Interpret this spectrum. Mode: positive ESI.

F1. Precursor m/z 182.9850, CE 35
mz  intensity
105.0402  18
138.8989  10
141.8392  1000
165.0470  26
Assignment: Reads as inorganic or metal-containing ion. Confidence 0.65. The spectrum may be mixed. Observed at 25.3 min.

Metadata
Mass spectrometer: LTQ-FT (Thermo Fisher Scientific)
Run details: blank injection
Project: LC-MS analysis of parsley
